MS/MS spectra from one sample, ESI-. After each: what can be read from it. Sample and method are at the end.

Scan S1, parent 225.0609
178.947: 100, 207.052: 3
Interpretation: Tentative composition C7H13O8-. A better scan would help confirm this. Much of the strong signal is not assigned to this ion. Retention time: 47 s. Collision energy 35.

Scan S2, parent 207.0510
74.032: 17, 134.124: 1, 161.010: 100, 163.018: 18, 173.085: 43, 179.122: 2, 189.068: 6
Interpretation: Tentative composition C7H11O7-. Another ion of the same compound would help confirm this. (p = 0.86). Retention time: 58 s. Collision energy 35.
Peak formulas, by exact mass: 161.010: C5H5O6- loss of C2H6O

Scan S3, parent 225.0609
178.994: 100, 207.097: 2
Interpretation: Tentative composition C7H13O8-. A better scan would help confirm this. Much of the strong signal is not assigned to this ion. Retention time: 49 s. Collision energy 35.

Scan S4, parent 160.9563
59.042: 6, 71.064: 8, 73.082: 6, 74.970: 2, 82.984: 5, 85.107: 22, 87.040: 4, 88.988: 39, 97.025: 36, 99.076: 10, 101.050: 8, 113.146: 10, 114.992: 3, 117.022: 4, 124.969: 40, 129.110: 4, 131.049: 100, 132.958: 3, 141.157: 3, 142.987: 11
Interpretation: Tentative composition C6H3Cl2O-. Possibly formed in the source. Much of the strong signal is not assigned to this ion. Retention time: 39 s. Collision energy 35.

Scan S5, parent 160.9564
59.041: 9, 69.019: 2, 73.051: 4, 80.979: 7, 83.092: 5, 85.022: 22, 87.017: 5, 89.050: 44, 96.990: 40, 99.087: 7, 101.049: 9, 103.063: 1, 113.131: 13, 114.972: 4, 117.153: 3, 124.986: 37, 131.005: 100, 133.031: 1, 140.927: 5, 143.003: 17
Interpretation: Tentative composition C6H3Cl2O-. Possibly formed in the source. Much of the strong signal is not assigned to this ion. Retention time: 42 s. Collision energy 35.

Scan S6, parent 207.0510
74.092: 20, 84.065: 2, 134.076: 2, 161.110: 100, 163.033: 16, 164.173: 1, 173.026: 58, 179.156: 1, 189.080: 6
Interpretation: Tentative composition C7H11O7-. Another ion of the same compound would help confirm this. Much of the strong signal is not assigned to this ion. Retention time: 62 s. Collision energy 35.

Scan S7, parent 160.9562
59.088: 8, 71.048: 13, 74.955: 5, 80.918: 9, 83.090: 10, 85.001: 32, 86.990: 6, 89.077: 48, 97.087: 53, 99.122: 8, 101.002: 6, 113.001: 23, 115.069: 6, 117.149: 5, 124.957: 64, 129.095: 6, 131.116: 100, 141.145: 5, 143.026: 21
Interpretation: Tentative composition C6H3Cl2O-. Possibly formed in the source. Much of the strong signal is not assigned to this ion. Retention time: 48 s. Collision energy 35.

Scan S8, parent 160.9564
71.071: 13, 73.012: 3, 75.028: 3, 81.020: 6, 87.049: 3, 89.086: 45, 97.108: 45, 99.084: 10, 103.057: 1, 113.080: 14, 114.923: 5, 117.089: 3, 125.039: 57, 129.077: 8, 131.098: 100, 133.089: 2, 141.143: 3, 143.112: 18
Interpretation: Ion formula C6H3Cl2O-; adduct and structure open. Possibly formed in the source. Much of the strong signal is not assigned to this ion. Retention time: 35 s. Collision energy 35.

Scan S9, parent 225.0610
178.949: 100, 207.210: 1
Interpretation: Tentative composition C7H13O8-. A better scan would help confirm this. Much of the strong signal is not assigned to this ion. Retention time: 44 s. Collision energy 35.

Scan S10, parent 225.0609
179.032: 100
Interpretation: Tentative composition C7H13O8-. A better scan would help confirm this. Much of the strong signal is not assigned to this ion. Retention time: 45 s. Collision energy 35.

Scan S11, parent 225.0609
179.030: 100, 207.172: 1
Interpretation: Tentative composition C7H13O8-. A better scan would help confirm this. Much of the strong signal is not assigned to this ion. Retention time: 60 s. Collision energy 35.

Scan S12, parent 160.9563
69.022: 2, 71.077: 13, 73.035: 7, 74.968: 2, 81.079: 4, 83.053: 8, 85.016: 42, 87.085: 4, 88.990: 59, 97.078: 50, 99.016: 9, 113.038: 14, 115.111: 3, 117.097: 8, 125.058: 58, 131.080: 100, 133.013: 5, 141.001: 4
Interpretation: Ion formula C6H3Cl2O-; adduct and structure open. Possibly formed in the source. Much of the strong signal is not assigned to this ion. Retention time: 30 s. Collision energy 35.

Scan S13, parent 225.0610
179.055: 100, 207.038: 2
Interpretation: Tentative composition C7H13O8-. A better scan would help confirm this. (p = 0.76). Retention time: 62 s. Collision energy 35.
Peak formulas, by exact mass: 179.055: C6H11O6- loss of CH2O2

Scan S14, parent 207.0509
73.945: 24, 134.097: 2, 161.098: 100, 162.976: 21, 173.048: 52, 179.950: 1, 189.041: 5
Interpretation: Tentative composition C7H11O7-. Another ion of the same compound would help confirm this. Much of the strong signal is not assigned to this ion. Retention time: 50 s. Collision energy 35.

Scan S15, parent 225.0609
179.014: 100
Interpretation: Tentative composition C7H13O8-. A better scan would help confirm this. Much of the strong signal is not assigned to this ion. Retention time: 54 s. Collision energy 35.

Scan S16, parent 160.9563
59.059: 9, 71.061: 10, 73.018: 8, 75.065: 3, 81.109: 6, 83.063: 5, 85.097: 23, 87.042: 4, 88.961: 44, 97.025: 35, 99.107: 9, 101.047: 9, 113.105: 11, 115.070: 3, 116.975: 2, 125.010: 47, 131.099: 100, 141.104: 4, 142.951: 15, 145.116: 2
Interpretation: Tentative composition C6H3Cl2O-. Possibly formed in the source. Much of the strong signal is not assigned to this ion. Retention time: 51 s. Collision energy 35.

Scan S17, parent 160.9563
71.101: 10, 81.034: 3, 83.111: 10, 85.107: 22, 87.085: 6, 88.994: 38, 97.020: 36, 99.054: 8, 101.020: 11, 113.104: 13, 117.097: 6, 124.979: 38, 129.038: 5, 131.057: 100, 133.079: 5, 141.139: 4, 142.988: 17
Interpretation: Tentative composition C6H3Cl2O-. Possibly formed in the source. Much of the strong signal is not assigned to this ion. Retention time: 37 s. Collision energy 35.

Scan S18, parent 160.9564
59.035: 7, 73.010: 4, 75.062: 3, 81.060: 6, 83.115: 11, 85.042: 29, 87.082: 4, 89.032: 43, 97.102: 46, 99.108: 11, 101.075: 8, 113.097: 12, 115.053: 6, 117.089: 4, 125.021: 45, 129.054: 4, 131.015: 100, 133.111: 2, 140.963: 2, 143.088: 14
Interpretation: Tentative composition C6H3Cl2O-. Possibly formed in the source. Much of the strong signal is not assigned to this ion. Retention time: 28 s. Collision energy 35.

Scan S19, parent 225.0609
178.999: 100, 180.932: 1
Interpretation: Tentative composition C7H13O8-. A better scan would help confirm this. Much of the strong signal is not assigned to this ion. Retention time: 51 s. Collision energy 35.

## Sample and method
Listed for the study as a whole: Jatropha curcas, blank sample
MS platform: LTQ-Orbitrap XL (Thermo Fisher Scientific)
This injection: isolate: KDRI2022_SE15_JC0003; dev stage: stage 3; tissue: fruit
Dataset: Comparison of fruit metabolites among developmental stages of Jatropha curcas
